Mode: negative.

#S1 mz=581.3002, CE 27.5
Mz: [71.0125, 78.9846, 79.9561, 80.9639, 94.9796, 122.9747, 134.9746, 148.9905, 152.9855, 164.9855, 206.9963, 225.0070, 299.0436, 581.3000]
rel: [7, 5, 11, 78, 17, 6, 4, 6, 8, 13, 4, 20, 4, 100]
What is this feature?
Tentative composition C27H49O11S-. The call may need more than this one scan.

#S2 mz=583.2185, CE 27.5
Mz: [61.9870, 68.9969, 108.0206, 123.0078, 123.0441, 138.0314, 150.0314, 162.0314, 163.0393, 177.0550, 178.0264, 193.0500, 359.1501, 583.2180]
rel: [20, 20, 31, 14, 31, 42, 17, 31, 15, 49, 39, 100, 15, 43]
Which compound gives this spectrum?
Low-mass fragments fit 150.0314 C6H4N3O2-, 138.0314 C5H4N3O2-, 108.0206 C4H2N3O-. No formula scored well. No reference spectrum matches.

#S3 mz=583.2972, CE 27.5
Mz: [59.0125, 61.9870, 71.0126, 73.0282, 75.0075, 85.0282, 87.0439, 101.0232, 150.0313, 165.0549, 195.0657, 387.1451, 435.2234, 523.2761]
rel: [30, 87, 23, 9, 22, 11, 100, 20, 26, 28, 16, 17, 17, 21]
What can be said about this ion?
Precursor loses C2H4O2 to 523.2761. Low-mass fragments fit 150.0313 C6H4N3O2-. No formula scored well. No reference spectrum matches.

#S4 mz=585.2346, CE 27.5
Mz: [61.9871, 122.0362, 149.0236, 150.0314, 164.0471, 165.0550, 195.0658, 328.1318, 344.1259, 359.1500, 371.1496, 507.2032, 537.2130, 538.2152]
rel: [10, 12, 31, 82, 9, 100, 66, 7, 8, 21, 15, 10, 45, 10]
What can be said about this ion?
Low-mass fragments fit 150.0314 C6H4N3O2-, 122.0362 C5H4N3O-. Tentative formulas, best first: C32H33N4O7- 0.19. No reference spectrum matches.

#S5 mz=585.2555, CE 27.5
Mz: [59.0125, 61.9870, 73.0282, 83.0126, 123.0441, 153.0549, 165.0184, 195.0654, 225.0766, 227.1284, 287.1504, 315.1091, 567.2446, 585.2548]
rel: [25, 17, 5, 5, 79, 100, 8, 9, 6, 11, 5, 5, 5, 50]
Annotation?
Tentative formulas, best first: C29H37N4O9- 0.11. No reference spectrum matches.

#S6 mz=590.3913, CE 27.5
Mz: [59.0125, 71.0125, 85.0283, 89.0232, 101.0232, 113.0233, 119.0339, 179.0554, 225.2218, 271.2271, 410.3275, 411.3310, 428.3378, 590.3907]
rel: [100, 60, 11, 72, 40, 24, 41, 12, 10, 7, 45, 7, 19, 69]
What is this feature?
Precursor loses C6H12O6 to 410.3275. No formula scored well. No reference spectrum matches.

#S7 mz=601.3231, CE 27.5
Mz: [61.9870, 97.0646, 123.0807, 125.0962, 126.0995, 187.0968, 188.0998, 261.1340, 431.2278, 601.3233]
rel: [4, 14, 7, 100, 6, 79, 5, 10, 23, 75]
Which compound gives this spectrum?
Tentative formulas, best first: C31H45N4O8- 0.11. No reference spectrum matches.

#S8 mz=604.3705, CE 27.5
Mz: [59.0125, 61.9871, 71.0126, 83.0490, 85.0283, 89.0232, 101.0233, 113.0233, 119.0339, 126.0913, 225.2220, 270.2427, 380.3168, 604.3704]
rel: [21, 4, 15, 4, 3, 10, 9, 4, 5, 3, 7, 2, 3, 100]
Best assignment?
No formula scored well. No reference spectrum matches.

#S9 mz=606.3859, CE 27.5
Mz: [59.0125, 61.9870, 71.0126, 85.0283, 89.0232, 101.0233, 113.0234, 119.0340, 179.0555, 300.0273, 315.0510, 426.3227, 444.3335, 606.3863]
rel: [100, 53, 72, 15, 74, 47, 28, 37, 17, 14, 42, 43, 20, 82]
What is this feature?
Precursor loses C6H10O5 to 444.3335, C6H12O6 to 426.3227. No formula scored well. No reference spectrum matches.

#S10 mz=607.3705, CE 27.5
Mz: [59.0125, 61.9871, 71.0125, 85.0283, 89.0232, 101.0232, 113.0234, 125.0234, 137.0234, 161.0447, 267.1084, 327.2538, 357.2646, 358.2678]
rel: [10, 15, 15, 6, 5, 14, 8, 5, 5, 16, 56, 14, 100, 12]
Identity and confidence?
Tentative formulas, best first: C31H51N4O8- 0.17. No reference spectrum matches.

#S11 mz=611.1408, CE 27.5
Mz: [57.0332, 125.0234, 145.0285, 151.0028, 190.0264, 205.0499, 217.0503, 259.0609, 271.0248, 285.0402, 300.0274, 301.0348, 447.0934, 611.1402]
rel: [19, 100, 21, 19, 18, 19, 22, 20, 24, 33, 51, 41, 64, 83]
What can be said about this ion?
Fragment formulas: 447.0934 C21H19O11-, 301.0348 C15H9O7-. Composition C30H27O14-; not identified further. Confidence 0.91.

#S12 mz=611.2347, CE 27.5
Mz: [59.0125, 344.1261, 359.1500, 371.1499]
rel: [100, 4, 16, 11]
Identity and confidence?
Fragment formulas: 371.1499 C21H23O6-, 359.1500 C20H23O6-. Tentative composition C29H39O14-.

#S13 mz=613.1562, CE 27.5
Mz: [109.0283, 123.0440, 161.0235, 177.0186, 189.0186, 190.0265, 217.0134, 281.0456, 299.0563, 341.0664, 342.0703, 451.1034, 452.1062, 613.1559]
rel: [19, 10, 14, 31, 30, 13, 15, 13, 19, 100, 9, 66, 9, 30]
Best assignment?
Precursor loses C6H10O5 to 451.1034. Fragment formulas: 451.1034 C24H19O9-, 341.0664 C18H13O7-. C30H29O14-; most likely C30H30O14 as [M-H]-. No structure assigned. Class: Flavonoids. Confidence 0.99.
Candidates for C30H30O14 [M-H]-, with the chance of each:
  Cinchonain Id 7-glucoside, O=C1CC(c2ccc(O)c(O)c2)c2c(OC3OC(CO)C(O)C(O)C3O)cc3c(c2O1)CC(O)C(c1ccc(O)c(O)c1)O3 (20%)
  O=C1CC(c2ccc(OC3OC(CO)C(O)C(O)C3O)c(O)c2)c2c(O)cc3c(c2O1)CC(O)C(c1ccc(O)c(O)c1)O3 (4%)
  not listed (76%)

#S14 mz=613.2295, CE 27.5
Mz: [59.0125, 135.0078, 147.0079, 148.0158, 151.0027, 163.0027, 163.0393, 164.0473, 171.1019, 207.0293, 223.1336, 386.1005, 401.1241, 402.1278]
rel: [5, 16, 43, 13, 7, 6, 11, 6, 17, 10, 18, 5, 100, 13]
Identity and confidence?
Tentative formulas, best first: C33H33N4O8- 0.10. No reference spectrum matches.

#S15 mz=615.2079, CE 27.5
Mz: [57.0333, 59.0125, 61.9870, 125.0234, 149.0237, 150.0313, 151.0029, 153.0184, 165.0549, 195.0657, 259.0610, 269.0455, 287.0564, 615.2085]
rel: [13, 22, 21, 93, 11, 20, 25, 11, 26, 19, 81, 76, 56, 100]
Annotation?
Low-mass fragments fit 150.0313 C6H4N3O2-. No formula scored well. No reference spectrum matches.

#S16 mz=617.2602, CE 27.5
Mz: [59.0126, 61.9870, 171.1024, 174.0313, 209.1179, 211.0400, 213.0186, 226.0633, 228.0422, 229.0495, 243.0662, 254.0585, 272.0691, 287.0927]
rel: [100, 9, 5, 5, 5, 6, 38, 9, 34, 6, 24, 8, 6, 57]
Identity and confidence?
No formula scored well. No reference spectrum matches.

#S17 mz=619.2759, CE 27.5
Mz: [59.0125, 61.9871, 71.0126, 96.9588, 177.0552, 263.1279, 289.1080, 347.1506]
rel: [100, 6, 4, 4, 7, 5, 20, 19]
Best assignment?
Fragments: 347.1506 C19H23O6-, 289.1080 C16H17O5-, 177.0552 C10H9O3-. Composition C32H43O12-; not identified further.

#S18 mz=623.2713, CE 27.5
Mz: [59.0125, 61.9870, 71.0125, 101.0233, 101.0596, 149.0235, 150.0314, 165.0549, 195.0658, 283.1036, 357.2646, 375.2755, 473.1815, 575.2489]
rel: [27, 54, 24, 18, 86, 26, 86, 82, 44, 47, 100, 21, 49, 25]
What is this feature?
Low-mass fragments fit 150.0314 C6H4N3O2-. No formula scored well. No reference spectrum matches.

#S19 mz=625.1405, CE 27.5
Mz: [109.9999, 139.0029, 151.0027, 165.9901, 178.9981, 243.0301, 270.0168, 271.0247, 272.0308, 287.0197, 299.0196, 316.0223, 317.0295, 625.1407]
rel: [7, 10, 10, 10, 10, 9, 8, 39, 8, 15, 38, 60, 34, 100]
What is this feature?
Assigned ions: 317.0295 C15H9O8-, 243.0301 C13H7O5-. [M-H]- of C27H30O17; probably myricetin-3-rutinoside, CC1OC(OCC2OC(Oc3c(-c4cc(O)c(O)c(O)c4)oc4cc(O)cc(O)c4c3=O)C(O)C(O)C2O)C(O)C(O)C1O or a near isomer. Confidence 0.78.

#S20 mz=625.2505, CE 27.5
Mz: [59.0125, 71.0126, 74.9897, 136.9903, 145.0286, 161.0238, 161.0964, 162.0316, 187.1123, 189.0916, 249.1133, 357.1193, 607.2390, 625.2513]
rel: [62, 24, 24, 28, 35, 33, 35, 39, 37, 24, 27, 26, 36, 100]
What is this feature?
No formula scored well. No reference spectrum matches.

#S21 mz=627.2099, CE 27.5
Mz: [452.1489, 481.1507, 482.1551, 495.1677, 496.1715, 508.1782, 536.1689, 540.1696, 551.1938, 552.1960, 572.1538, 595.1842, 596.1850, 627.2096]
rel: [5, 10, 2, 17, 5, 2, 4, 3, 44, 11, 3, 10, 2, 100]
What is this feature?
Precursor loses CH4O to 595.1842, C5H8O4 to 495.1677. No formula scored well. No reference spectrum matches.

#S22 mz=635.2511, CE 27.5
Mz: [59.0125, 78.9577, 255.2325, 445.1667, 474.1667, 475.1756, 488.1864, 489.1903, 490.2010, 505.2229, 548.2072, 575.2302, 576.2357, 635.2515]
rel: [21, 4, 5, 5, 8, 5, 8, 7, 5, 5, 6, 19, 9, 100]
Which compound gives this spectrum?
Precursor loses C2H4O2 to 575.2302. No formula scored well. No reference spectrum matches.

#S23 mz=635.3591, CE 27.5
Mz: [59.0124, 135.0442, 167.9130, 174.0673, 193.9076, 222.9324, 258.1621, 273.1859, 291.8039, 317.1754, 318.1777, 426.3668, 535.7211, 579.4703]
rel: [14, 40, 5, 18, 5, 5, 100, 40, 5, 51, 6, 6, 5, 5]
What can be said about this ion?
Main product ions: 317.1754 C19H25O4-, 273.1859 C18H25O2-. Tentative composition C38H51O8-. Confidence 0.70.

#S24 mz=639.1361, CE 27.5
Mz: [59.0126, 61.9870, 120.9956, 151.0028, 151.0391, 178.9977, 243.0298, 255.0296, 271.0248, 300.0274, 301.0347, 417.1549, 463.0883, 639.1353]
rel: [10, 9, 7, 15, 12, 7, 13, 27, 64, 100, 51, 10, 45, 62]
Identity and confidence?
Main product ions: 463.0883 C21H19O12-, 301.0347 C15H9O7-, 243.0298 C13H7O5-. [M-H]- of C31H28O15; a weak lead is Quercetin-3-O-(6"-feruloyl)-.beta.-galactopyranoside, COc1cc(C=CC(=O)OCC2OC(Oc3c(-c4ccc(O)c(O)c4)oc4cc(O)cc(O)c4c3=O)C(O)C(O)C2O)ccc1O or something close to it. Class: Flavonoids. Confidence 0.52.
Candidates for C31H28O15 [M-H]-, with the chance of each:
  Quercetin-3-O-(6"-feruloyl)-.beta.-galactopyranoside, COc1cc(C=CC(=O)OCC2OC(Oc3c(-c4ccc(O)c(O)c4)oc4cc(O)cc(O)c4c3=O)C(O)C(O)C2O)ccc1O (38%)
  COc1ccc(C=CC(=O)OCC2OC(Oc3c(-c4ccc(O)c(O)c4)oc4cc(O)cc(O)c4c3=O)C(O)C(O)C2O)cc1O (in silico) (3%)
  not listed (59%)

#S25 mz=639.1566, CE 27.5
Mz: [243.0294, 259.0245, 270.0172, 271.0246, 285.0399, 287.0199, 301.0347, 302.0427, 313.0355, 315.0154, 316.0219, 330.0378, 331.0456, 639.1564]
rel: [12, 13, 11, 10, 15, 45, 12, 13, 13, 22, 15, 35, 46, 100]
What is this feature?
Peaks explained: 331.0456 C16H11O8-, 313.0355 C16H9O7-, 301.0347 C15H9O7-, 285.0399 C15H9O6-, 259.0245 C13H7O6-, 243.0294 C13H7O5-. [M-H]- of C28H32O17; probably laricitrin 3-O-rutinoside, COc1cc(-c2oc3cc(O)cc(O)c3c(=O)c2OC2OC(COC3OC(C)C(O)C(O)C3O)C(O)C(O)C2O)cc(O)c1O or a near isomer. Confidence 0.76.

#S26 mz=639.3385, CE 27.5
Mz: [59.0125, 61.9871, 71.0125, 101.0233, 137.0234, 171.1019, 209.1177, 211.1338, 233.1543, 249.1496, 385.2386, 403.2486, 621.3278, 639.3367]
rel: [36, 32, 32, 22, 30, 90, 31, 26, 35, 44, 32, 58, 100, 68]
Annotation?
Precursor loses H2O to 621.3278. Tentative formulas, best first: C34H47N4O8- 0.12. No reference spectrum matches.

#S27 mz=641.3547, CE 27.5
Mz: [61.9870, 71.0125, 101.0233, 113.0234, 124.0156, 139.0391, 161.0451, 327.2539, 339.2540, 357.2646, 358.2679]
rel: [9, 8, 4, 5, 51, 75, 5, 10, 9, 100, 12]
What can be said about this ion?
Tentative formulas, best first: C34H49N4O8- 0.14. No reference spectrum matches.

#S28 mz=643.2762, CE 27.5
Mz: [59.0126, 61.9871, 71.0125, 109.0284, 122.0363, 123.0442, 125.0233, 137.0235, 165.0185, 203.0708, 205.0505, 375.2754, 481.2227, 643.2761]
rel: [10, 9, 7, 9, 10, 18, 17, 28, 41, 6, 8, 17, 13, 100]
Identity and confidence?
Precursor loses C6H10O5 to 481.2227. Low-mass fragments fit 122.0363 C5H4N3O-. Tentative formulas, best first: C35H39N4O8- 0.09. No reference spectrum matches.

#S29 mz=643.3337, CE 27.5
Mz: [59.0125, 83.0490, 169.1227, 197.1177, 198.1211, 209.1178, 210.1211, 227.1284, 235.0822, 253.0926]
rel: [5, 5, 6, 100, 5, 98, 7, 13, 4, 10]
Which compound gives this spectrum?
Fragments: 253.0926 C9H17O8-, 235.0822 C9H15O7-, 227.1284 C12H19O4-, 209.1178 C12H17O3-, 197.1177 C11H17O3-, 169.1227 C10H17O2-. C32H51O13-; most likely C32H52O13 as [M-H]-. No structure assigned. Confidence 0.72.

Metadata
Study organism: Cinnamomum camphora
Mass spectrometer: Q Exactive
Study: Reference metabolome of Cinnamomum camphora, several tissues, redundant spectra removed
